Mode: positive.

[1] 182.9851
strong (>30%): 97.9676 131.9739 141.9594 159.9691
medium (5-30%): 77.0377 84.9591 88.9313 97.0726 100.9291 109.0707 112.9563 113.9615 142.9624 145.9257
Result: Reads as inorganic or metal-containing ion. Elutes at 60 s.

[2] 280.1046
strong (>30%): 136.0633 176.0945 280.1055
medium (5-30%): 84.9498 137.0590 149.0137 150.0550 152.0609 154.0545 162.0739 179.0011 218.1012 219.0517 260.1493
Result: Unknown. Elutes at 61 s.

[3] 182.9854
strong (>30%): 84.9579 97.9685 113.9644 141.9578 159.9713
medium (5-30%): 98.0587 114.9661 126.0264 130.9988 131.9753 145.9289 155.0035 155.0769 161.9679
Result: Reads as inorganic or metal-containing ion. A better scan would help confirm this. Elutes at 62 s.

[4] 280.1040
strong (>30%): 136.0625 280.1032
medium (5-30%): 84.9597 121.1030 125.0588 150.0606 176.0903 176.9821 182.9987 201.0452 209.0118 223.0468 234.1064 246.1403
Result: Ion formula probably C11H14N5O4+. Elutes at 62 s.
Assigned peaks: 280.1032 C11H14N5O4+ precursor; 223.0468 C8H7N4O4+ (loss of C3H7N); 136.0625 C5H6N5+; 125.0588 C7H9O2+
Candidates for C11H13N5O4 [M+H]+, with the chance of each: decoyinine, C=C1OC(CO)(n2cnc3c(N)ncnc32)C(O)C1O 0.26; Nc1ncnc2c1ncn2C1OC2(CO)COC1C2O 0.03; other 0.71

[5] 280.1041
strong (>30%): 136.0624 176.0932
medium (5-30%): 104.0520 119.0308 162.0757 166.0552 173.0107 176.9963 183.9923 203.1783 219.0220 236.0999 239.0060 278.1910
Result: Unassigned. Elutes at 63 s.

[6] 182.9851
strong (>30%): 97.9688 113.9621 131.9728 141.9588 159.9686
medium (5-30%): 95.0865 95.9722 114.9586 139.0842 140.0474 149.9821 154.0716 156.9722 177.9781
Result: Reads as inorganic or metal-containing ion. A better scan would help confirm this. Elutes at 63 s.

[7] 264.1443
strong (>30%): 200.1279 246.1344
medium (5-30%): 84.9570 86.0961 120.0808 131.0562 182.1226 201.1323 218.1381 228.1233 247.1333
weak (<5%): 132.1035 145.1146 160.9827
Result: The ion is C11H22NO6+. A better scan would help confirm this. Elutes at 63 s.

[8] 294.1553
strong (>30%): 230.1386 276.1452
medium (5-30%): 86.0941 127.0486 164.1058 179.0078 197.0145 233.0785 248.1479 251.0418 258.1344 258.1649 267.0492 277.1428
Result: Ion formula probably C12H24NO7+. Elutes at 64 s.

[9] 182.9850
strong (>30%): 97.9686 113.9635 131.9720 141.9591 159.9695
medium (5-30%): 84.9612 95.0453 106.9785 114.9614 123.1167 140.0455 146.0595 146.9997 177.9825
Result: Reads as inorganic or metal-containing ion. Elutes at 64 s.

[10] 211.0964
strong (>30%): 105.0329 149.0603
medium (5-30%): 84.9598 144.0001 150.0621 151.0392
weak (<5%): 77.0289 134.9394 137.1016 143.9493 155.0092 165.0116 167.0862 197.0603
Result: Ion C11H15O4+, likely [M+H]+ of C11H14O4; structure open. A better scan would help confirm this. Elutes at 64 s.
Assigned peaks: 151.0392 C8H7O3+ (loss of C3H8O); 149.0603 C9H9O2+ (loss of C2H6O2); 105.0329 C7H5O+
Candidates for C11H14O4 [M+H]+, with the chance of each: 2-(2-Hydroxyethoxy)ethyl benzoate, O=C(OCCOCCO)c1ccccc1 0.39; 2-(methoxymethoxy)ethyl benzoate, COCOCCOC(=O)c1ccccc1 0.04; other 0.57

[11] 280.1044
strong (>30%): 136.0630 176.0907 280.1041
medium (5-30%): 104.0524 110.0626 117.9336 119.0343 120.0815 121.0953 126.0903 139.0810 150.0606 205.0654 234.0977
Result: Ion formula probably C11H14N5O4+. Elutes at 64 s.

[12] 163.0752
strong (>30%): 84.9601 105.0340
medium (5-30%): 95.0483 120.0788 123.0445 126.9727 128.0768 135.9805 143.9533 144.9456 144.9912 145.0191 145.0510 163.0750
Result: Low-mass fragments fit 123.0445 C7H7O2+. Elutes at 65 s.

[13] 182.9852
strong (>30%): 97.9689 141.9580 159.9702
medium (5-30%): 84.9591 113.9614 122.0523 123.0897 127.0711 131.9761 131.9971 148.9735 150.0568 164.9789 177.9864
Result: Reads as inorganic or metal-containing ion. Elutes at 65 s.

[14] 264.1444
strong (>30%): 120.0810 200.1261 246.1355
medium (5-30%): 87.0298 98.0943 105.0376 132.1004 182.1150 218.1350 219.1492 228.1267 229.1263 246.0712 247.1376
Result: The ion is C11H22NO6+. A better scan would help confirm this. Elutes at 66 s.

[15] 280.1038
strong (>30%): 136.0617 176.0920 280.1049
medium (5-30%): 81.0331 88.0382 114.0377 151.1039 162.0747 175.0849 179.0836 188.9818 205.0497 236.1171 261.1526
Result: Ion formula probably C11H14N5O4+. Elutes at 66 s.
Assigned peaks: 280.1049 C11H14N5O4+ precursor; 136.0617 C5H6N5+; 81.0331 C5H5O+
Candidates for C11H13N5O4 [M+H]+, with the chance of each: decoyinine, C=C1OC(CO)(n2cnc3c(N)ncnc32)C(O)C1O 0.22; other 0.78

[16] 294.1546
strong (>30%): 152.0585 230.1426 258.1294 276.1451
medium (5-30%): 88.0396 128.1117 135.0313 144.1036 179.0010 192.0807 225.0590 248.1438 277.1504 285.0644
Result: Ion formula probably C12H24NO7+. Some main peaks are unassigned, so the spectrum may be mixed. Elutes at 67 s.

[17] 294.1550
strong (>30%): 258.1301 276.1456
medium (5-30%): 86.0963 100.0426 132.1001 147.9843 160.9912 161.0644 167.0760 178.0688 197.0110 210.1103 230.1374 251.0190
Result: Ion formula probably C12H24NO7+. Elutes at 68 s.

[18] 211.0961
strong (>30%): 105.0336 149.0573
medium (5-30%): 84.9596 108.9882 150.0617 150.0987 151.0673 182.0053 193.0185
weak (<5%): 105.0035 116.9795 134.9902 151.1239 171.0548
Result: The ion is C11H15O4+. A better scan would help confirm this. Some main peaks are unassigned, so the spectrum may be mixed. Elutes at 71 s.

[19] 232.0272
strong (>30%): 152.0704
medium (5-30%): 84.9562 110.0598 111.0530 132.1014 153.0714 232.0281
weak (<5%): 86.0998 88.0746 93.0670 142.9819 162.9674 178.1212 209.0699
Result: [M+H]+ of C8H9NO5S; best candidate, uncertain: Paracetamol sulfate, CC(=O)Nc1ccc(OS(=O)(=O)O)cc1. Class: Organic sulfuric acids and derivatives. Elutes at 71 s.
Assigned peaks: 232.0281 C8H10NO5S+ precursor; 152.0704 C8H10NO2+ (loss of SO3); 110.0598 C6H8NO+
Candidates for C8H9NO5S [M+H]+, with the chance of each: Paracetamol sulfate, CC(=O)Nc1ccc(OS(=O)(=O)O)cc1 0.58; other 0.42

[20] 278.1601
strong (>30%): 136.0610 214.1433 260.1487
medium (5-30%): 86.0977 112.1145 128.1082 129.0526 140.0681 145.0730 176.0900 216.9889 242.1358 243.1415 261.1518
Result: Ion formula probably C12H24NO6+. Elutes at 72 s.
Assigned peaks: 260.1487 C12H22NO5+ (loss of H2O); 214.1433 C11H20NO3+ (loss of CH2O2 + H2O); 136.0610 C4H10NO4+

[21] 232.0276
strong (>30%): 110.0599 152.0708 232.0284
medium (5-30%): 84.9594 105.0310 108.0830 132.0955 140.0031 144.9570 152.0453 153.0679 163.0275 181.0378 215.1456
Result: [M+H]+ of C8H9NO5S; best candidate, uncertain: Paracetamol sulfate, CC(=O)Nc1ccc(OS(=O)(=O)O)cc1. Class: Organic sulfuric acids and derivatives. Elutes at 72 s.
Assigned peaks: 232.0284 C8H10NO5S+ precursor; 152.0708 C8H10NO2+ (loss of SO3); 110.0599 C6H8NO+
Candidates for C8H9NO5S [M+H]+, with the chance of each: Paracetamol sulfate, CC(=O)Nc1ccc(OS(=O)(=O)O)cc1 0.58; other 0.42

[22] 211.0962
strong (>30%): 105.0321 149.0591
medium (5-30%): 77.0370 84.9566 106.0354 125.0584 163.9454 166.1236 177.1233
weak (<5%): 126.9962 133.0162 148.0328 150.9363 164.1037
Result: [M+H]+ of C11H14O4, probably 2-(2-Hydroxyethoxy)ethyl benzoate, O=C(OCCOCCO)c1ccccc1. Class: Benzene and substituted derivatives. A better scan would help confirm this. Elutes at 73 s.
Assigned peaks: 149.0591 C9H9O2+ (piece *CCOC(=O)c1ccccc1)
Candidates for C11H14O4 [M+H]+, with the chance of each: 2-(2-Hydroxyethoxy)ethyl benzoate, O=C(OCCOCCO)c1ccccc1 0.77; other 0.23

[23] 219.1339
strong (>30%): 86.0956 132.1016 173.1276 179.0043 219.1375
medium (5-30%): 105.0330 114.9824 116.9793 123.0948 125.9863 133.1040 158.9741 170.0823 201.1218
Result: Tentatively Serylleucine, CC(C)CC(NC(=O)C(N)CO)C(=O)O or a related isomer (C9H18N2O4, [M+H]+). Class: Carboxylic acids and derivatives. Elutes at 73 s.
Assigned peaks: 173.1276 C8H17N2O2+ (loss of CH2O2); 132.1016 C6H14NO2+ (loss of C3H5NO2); 105.0330 C7H5O+; 86.0956 C5H12N+
Candidates for C9H18N2O4 [M+H]+, with the chance of each: Serylleucine, CC(C)CC(NC(=O)C(N)CO)C(=O)O 0.51; CC(C)CC(NC(=O)C(O)CN)C(=O)O 0.07; Ser-Ile, CCC(C)C(NC(=O)C(N)CO)C(=O)O 0.04; other 0.38

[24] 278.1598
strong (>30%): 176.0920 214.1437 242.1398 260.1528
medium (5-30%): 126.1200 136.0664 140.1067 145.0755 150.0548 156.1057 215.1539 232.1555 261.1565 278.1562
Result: Ion formula probably C12H24NO6+. A better scan would help confirm this. Elutes at 73 s.

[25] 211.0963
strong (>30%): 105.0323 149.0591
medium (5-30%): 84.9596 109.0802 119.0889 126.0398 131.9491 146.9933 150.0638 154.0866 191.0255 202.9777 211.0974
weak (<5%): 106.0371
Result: The ion is C11H15O4+. A better scan would help confirm this. Elutes at 74 s.

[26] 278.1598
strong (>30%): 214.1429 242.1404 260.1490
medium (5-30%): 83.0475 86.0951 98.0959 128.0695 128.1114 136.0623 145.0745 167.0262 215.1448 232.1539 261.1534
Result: Ion formula probably C12H24NO6+. A better scan would help confirm this. Elutes at 74 s.
Assigned peaks: 260.1490 C12H22NO5+ (loss of H2O); 232.1539 C11H22NO4+ (loss of CH2O2); 214.1429 C11H20NO3+ (loss of CH2O2 + H2O); 128.0695 C6H10NO2+; 98.0959 C6H12N+
Candidates for C12H23NO6 [M+H]+, with the chance of each: O=C(O)CCCCCN1CC(O)C(O)C(O)C1CO 0.10; CC(C)CC(NC1(CO)OC(CO)CC1O)C(=O)O (in silico) 0.04; O=COCCCCCN1CC(O)C(O)C(O)C1CO 0.03; other 0.83

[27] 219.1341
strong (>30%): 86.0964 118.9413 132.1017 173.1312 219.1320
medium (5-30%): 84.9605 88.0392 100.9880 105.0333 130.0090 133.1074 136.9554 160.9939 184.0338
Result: Low-mass fragments fit 132.1017 C6H14NO2+, 88.0392 C3H6NO2+, 86.0964 C5H12N+. Often a marker: 86.0964 (leucine or isoleucine immonium); isomers are possible. Elutes at 74 s.

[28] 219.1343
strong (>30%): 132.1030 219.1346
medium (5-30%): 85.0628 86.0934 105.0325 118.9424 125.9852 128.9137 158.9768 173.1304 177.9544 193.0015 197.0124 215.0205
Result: Ion C9H19N2O4+, likely [M+H]+ of C9H18N2O4; structure open. Elutes at 74 s.

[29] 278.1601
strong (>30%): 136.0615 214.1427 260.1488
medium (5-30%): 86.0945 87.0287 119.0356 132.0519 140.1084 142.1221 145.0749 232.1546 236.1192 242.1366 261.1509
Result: Ion formula probably C12H24NO6+. Elutes at 75 s.
Assigned peaks: 260.1488 C12H22NO5+ (loss of H2O); 232.1546 C11H22NO4+ (loss of CH2O2); 214.1427 C11H20NO3+ (loss of CH2O2 + H2O); 142.1221 C8H16NO+; 119.0356 C7H5NO+•
Candidates for C12H23NO6 [M+H]+, with the chance of each: O=C(O)CCCCCN1CC(O)C(O)C(O)C1CO 0.13; CC(C)CC(NC1(CO)OC(CO)CC1O)C(=O)O (in silico) 0.05; O=COCCCCCN1CC(O)C(O)C(O)C1CO 0.03; other 0.79

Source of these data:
Source: Homo sapiens
Mass spectrometer: maXis
Recent antibiotic use: <1 month
Extract: ethanol extraction
Material: stool
Dataset: CMI - UVA Fecal Metabolomics 10.11.2018
Repository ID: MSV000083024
